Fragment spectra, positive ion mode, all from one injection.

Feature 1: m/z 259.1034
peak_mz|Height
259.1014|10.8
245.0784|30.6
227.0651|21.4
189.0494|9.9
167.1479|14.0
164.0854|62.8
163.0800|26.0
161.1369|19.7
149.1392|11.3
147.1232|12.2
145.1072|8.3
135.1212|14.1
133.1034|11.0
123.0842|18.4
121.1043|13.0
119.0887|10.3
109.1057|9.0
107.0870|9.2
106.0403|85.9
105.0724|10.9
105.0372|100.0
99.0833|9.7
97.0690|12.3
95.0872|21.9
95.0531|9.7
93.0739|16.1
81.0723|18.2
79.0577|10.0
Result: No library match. Formula: undetermined. Low-mass fragments fit 147.1232 C5H15N4O+, 107.0870 C8H11+. RT 4.8 min.

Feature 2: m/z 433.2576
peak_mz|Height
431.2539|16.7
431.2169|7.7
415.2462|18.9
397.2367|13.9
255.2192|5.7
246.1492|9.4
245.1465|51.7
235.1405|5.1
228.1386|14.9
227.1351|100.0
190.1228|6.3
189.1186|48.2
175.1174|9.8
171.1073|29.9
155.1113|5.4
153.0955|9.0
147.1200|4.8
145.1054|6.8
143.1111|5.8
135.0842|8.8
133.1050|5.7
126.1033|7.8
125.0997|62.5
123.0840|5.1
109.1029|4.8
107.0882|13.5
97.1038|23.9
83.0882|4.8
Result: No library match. Formula: undetermined. Precursor loses H2O to 415.2462, 2 H2O to 397.2367. RT 4.9 min.

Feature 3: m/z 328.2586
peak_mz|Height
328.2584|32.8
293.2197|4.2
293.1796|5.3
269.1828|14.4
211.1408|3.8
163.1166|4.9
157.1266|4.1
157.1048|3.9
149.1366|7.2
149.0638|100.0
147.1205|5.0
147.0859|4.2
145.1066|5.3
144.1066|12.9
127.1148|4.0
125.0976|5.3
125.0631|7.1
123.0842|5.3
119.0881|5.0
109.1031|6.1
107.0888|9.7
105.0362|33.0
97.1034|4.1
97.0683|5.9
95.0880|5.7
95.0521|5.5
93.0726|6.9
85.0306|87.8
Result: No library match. Formula: undetermined. Precursor loses C3H9N to 269.1828. Low-mass fragments fit 125.0976 C8H13O+. RT 4.9 min.

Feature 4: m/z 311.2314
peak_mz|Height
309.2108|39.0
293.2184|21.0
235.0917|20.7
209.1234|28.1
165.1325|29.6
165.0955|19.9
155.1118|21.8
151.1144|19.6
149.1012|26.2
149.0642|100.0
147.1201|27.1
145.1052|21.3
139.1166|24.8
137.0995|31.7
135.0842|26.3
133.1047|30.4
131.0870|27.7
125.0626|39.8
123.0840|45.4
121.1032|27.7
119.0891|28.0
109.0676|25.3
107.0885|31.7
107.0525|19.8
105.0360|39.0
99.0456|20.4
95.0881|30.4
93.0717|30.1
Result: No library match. Formula: undetermined. Precursor loses H2O to 293.2184. Low-mass fragments fit 99.0456 C5H7O2+. RT 4.9 min.

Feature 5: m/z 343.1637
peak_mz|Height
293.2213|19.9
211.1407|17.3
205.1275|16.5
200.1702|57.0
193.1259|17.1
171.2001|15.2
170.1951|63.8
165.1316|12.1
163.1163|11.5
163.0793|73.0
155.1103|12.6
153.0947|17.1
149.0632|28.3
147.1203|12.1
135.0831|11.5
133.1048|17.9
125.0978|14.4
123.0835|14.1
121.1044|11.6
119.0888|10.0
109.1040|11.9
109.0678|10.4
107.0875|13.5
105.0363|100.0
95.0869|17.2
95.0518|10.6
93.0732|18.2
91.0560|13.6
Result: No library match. Formula: undetermined. Low-mass fragments fit 95.0869 C7H11+. RT 5.0 min.

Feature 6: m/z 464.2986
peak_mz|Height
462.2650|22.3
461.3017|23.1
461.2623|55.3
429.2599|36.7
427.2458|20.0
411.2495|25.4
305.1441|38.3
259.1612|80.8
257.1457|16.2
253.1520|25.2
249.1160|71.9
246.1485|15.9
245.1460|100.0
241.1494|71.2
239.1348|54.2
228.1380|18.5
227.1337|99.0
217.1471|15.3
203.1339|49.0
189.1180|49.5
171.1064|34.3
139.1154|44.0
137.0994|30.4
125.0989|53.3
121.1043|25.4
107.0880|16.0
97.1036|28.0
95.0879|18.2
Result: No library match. Formula: undetermined. Precursor loses H2O + NH3 to 429.2599. RT 5.0 min.

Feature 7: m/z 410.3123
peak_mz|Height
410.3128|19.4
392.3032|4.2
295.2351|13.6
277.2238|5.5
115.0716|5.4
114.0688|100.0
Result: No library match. Formula: undetermined. RT 5.0 min.

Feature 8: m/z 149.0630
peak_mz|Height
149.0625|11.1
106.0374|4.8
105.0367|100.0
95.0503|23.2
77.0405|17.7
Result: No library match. Formula candidates: C6H13O2S+, score 0.55. Assuming C6H13O2S+: assigned ions: 105.0367 C4H9OS+, 95.0503 C6H7O+, 77.0405 C3H9S+. RT 5.1 min.

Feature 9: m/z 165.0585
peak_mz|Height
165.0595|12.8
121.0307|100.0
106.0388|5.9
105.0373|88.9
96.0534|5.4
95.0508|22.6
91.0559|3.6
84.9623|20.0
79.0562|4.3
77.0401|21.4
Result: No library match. Formula candidates: C6H13O3S+, score 0.60. If right, neutral C6H12O3S, [M+H]+. Assuming C6H13O3S+: main product ions: 121.0307 C4H9O2S+, 105.0373 C4H9OS+. Precursor loses C2H4O2 to 105.0373. RT 5.1 min.

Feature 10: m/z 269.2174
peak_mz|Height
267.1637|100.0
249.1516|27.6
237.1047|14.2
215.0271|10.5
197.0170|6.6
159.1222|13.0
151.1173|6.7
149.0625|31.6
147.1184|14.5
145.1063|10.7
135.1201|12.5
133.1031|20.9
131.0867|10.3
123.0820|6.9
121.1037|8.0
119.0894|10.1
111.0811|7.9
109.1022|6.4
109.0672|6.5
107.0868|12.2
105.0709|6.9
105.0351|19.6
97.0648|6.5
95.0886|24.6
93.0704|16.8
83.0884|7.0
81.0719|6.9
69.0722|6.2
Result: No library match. Formula: undetermined. RT 5.1 min.

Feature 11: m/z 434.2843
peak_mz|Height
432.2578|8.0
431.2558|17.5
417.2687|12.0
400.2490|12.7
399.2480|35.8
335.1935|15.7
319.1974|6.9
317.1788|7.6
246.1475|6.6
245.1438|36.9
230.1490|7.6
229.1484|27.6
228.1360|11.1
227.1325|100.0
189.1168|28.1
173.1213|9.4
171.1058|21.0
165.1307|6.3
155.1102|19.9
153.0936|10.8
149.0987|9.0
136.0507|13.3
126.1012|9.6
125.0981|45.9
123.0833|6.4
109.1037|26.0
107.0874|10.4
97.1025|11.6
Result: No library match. Formula: undetermined. Precursor loses H2O + NH3 to 399.2480. Low-mass fragments fit 97.1025 C7H13+. RT 5.2 min.

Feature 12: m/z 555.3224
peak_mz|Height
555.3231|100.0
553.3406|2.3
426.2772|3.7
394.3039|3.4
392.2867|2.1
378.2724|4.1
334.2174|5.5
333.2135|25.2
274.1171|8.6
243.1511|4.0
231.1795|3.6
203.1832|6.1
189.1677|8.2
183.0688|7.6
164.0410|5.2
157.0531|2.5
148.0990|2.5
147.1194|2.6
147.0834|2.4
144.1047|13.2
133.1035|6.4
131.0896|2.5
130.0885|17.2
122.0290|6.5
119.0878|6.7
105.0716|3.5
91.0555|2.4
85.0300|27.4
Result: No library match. Formula: undetermined. Precursor loses C5H7NO3 to 426.2772. Low-mass fragments fit 85.0300 C4H5O2+. RT 5.2 min.

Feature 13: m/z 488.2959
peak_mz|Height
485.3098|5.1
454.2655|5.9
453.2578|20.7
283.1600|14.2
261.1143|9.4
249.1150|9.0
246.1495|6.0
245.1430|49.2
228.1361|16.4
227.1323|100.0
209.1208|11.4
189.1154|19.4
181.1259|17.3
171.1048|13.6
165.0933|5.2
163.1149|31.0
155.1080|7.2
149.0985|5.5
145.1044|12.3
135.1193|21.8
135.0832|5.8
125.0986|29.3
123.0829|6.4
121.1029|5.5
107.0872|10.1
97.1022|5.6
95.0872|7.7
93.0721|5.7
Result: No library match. Formula: undetermined. Precursor loses H2O + NH3 to 453.2578. Low-mass fragments fit 155.1080 C9H15O2+, 97.1022 C7H13+. RT 5.2 min.

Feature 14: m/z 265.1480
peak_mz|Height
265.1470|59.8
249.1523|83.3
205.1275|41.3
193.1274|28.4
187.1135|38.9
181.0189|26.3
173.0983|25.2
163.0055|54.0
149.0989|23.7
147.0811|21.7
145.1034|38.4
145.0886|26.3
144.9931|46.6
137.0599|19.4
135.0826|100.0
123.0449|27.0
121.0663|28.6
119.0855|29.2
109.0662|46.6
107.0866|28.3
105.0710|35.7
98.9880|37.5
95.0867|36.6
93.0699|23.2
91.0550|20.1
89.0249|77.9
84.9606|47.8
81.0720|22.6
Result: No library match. Formula: undetermined. Precursor loses C2H4O2 to 205.1275. Low-mass fragments fit 107.0866 C8H11+, 95.0867 C7H11+. RT 5.3 min.

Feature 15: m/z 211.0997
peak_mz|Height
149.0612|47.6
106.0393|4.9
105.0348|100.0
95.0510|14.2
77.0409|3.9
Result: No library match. Formula candidates: C8H19O4S+, score 0.24. RT 5.4 min.

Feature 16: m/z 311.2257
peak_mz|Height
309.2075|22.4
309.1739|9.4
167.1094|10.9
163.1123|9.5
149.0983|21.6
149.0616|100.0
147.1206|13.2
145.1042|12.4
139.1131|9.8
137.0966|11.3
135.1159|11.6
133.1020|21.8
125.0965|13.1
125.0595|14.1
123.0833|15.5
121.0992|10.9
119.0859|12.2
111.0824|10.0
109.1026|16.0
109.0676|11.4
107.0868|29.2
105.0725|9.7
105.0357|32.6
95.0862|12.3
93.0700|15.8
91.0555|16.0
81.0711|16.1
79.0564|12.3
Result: Ion formula probably C18H31O4+. Much of the strong signal is not assigned to this ion. RT 5.5 min.

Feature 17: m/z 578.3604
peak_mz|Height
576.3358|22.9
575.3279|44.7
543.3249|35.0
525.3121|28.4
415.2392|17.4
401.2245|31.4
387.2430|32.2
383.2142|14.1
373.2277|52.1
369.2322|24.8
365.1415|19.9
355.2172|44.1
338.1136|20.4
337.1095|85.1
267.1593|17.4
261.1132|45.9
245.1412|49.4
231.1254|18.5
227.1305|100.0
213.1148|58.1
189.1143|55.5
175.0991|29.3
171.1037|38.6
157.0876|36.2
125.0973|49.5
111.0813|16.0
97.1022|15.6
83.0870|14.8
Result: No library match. Formula: undetermined. Precursor loses H2O + NH3 to 543.3249. Low-mass fragments fit 125.0973 C8H13O+, 97.1022 C7H13+, 83.0870 C6H11+. RT 5.5 min.

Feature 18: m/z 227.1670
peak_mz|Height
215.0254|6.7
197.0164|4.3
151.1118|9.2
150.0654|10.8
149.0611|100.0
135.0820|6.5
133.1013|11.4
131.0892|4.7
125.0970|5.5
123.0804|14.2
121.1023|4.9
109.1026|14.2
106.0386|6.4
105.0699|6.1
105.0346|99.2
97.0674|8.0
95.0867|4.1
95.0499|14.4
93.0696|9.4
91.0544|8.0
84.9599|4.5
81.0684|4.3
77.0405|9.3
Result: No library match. Formula: undetermined. Low-mass fragments fit 109.1026 C8H13+. RT 5.5 min.

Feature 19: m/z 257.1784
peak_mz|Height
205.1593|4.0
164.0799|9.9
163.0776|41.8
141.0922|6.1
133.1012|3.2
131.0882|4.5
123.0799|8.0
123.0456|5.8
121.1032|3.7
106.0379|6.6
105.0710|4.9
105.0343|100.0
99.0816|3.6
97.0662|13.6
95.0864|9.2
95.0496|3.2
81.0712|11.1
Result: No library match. Formula: undetermined. Low-mass fragments fit 141.0922 C8H13O2+, 97.0662 C6H9O+, 95.0864 C7H11+, 81.0712 C6H9+. RT 5.6 min.

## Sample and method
Species: Homo sapiens
Instrument: impact
Material: feces
Clinical group: type 1 diabetes
Method: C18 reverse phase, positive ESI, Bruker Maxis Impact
Extract: methanol-water (1:1)
Study: SEED Grants - - Fecal
Tags: GNPS, SEED Grants, Metabolomics, Fecal
MassIVE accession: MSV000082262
